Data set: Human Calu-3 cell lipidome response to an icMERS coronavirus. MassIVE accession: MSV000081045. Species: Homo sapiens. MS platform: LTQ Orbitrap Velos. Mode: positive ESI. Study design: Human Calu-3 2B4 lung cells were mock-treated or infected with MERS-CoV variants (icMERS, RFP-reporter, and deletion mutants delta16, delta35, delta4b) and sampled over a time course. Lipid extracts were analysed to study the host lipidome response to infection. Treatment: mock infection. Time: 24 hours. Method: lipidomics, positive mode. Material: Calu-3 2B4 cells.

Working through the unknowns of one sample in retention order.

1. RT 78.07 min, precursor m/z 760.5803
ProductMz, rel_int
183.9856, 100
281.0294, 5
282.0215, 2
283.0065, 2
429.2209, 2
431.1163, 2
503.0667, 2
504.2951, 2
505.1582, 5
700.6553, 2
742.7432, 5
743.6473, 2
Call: The ion is C42H83NO8P+. This scan alone may not settle the call. Some main peaks are unassigned, so the spectrum may be mixed.

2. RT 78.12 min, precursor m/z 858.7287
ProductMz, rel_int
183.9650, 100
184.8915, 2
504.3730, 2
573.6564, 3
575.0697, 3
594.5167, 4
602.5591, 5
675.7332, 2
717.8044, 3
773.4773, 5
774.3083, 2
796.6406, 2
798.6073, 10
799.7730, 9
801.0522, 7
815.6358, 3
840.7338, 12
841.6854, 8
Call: Best ion formula, uncertain: C50H101NO7P+. This ion alone may not settle the call.

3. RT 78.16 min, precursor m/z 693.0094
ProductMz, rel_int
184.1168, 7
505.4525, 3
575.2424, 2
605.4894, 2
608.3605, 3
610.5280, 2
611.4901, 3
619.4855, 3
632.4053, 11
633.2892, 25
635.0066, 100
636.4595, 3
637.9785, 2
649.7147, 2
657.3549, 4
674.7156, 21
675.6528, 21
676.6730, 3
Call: Likely inorganic or metal-containing ion. This scan alone may not settle the call.

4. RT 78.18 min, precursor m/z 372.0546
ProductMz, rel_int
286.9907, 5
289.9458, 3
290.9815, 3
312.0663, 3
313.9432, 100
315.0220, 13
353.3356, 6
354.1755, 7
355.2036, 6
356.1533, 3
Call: Likely inorganic or metal-containing ion. This scan alone may not settle the call.

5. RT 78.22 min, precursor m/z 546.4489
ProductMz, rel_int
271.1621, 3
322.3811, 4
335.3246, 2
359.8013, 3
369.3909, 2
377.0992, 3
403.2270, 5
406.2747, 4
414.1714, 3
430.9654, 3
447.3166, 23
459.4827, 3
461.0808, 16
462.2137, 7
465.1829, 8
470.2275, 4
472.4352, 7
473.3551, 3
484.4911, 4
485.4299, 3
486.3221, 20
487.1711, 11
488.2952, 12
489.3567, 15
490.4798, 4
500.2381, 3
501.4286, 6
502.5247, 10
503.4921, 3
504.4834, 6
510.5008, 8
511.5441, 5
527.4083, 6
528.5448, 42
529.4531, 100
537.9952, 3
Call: Best ion formula, uncertain: C34H60NO4+. This scan alone may not settle the call.

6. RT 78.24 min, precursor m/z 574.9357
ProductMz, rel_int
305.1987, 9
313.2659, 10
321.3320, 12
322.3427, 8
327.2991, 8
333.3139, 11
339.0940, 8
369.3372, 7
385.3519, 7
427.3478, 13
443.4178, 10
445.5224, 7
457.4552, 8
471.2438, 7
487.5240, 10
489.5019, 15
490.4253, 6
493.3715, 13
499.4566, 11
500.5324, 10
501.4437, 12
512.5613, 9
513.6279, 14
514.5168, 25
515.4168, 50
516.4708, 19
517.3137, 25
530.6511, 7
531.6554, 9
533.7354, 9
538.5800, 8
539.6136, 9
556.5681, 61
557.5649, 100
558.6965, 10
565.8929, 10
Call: Likely inorganic or metal-containing ion. This scan alone may not settle the call.

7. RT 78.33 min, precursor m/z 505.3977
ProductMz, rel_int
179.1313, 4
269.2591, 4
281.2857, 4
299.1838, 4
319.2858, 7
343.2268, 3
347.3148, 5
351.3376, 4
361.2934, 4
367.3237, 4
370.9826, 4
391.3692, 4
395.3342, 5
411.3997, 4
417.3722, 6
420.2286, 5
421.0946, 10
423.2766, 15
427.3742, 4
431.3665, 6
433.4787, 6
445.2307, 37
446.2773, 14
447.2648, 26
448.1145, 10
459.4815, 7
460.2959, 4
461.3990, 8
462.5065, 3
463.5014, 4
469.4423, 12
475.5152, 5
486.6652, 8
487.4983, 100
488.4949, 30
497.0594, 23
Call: Best ion formula, uncertain: C30H53N2O4+. This scan alone may not settle the call. Some main peaks are unassigned, so the spectrum may be mixed.

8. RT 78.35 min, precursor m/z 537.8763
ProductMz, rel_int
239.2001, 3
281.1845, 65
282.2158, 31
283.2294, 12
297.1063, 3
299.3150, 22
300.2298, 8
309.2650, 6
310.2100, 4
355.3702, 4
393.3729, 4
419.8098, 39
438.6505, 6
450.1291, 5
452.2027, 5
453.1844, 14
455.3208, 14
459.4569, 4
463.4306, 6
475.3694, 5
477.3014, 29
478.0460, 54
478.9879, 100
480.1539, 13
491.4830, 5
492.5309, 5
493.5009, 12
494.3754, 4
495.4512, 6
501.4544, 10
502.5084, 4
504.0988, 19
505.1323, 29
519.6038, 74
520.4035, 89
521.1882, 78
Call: Likely inorganic or metal-containing ion. This scan alone may not settle the call.

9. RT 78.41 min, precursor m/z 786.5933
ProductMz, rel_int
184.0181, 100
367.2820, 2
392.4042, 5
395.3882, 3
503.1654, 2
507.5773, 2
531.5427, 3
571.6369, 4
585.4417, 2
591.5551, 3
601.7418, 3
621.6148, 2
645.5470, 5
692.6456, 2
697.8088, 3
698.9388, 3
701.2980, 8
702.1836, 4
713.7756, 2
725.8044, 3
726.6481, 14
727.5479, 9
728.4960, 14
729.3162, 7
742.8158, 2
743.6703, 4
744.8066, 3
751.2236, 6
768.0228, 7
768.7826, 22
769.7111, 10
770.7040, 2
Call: Best ion formula, uncertain: C44H85NO8P+. This scan alone may not settle the call. Some main peaks are unassigned, so the spectrum may be mixed.

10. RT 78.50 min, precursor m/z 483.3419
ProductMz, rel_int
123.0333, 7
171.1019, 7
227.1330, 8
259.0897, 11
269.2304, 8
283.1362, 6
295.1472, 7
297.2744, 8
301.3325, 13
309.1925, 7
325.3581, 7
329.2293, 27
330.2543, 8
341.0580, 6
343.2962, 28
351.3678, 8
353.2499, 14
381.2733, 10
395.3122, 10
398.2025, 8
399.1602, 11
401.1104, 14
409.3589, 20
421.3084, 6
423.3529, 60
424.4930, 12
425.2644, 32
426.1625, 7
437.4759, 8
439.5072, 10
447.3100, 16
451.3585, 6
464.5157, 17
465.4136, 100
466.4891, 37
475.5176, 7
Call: Best ion formula, uncertain: C29H48NaO4+. This ion alone may not settle the call.

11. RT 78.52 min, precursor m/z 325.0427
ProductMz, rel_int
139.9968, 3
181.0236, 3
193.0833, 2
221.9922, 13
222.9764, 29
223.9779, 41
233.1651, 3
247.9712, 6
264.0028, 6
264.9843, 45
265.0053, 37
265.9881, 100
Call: Probably not a sample metabolite as such: calcium adduct ion, CaC16H15NO2S+.

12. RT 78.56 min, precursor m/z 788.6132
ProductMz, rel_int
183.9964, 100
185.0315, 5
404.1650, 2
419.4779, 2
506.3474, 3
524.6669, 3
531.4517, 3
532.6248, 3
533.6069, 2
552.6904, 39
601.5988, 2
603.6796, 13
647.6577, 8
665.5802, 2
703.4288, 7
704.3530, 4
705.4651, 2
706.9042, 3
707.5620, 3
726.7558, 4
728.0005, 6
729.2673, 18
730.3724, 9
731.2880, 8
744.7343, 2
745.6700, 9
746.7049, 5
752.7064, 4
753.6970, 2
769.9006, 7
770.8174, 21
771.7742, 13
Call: Best ion formula, uncertain: C44H87NO8P+. This scan alone may not settle the call.

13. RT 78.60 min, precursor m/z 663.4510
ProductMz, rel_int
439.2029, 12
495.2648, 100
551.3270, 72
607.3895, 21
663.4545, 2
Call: Losses from the precursor: C4H8 to 607.3895. Assigned ions: 607.3895 C38H56O4P+, 551.3270 C34H48O4P+, 495.2648 C30H40O4P+, 439.2029 C26H32O4P+. [M+H]+ of C42H63O4P; best candidate, uncertain: Tris(2,4-di-tert-butylphenyl)phosphate, CC(C)(C)c1ccc(OP(=O)(Oc2ccc(C(C)(C)C)cc2C(C)(C)C)Oc2ccc(C(C)(C)C)cc2C(C)(C)C)c(C(C)(C)C)c1. Class: Organic phosphoric acids and derivatives.
Possible structures for C42H63O4P [M+H]+ (probability): 0.54 Tris(2,4-di-tert-butylphenyl)phosphate, CC(C)(C)c1ccc(OP(=O)(Oc2ccc(C(C)(C)C)cc2C(C)(C)C)Oc2ccc(C(C)(C)C)cc2C(C)(C)C)c(C(C)(C)C)c1; 0.04 tris(3,5-ditert-butylphenyl) phosphate, CC(C)(C)c1cc(OP(=O)(Oc2cc(C(C)(C)C)cc(C(C)(C)C)c2)Oc2cc(C(C)(C)C)cc(C(C)(C)C)c2)cc(C(C)(C)C)c1; 0.42 none of these

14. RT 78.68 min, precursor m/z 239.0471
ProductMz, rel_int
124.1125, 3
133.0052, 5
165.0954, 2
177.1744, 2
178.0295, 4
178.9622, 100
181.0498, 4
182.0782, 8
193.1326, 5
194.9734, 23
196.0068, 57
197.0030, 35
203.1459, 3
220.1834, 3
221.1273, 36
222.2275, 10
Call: Likely inorganic or metal-containing ion. This scan alone may not settle the call.

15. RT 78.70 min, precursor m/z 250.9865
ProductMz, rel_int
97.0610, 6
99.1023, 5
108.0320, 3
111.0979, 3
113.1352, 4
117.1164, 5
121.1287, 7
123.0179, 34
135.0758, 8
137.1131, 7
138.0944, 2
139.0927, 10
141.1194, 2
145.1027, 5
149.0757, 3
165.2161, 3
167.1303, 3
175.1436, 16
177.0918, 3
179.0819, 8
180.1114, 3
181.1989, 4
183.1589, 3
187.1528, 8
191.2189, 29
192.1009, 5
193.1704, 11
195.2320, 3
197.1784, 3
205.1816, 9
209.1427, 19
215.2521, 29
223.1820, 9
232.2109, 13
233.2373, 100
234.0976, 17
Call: Likely inorganic or metal-containing ion. This scan alone may not settle the call.

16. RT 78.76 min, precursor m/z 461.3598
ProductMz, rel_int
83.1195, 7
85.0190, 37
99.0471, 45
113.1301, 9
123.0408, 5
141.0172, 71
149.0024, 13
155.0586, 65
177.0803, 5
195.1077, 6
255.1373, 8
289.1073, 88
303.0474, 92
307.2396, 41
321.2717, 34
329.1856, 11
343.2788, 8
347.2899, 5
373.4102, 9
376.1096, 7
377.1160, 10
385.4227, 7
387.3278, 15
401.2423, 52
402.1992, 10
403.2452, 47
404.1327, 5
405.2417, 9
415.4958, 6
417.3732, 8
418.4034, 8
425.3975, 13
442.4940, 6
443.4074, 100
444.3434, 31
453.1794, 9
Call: Best ion formula, uncertain: C29H49O4+. This scan alone may not settle the call. Some main peaks are unassigned, so the spectrum may be mixed.
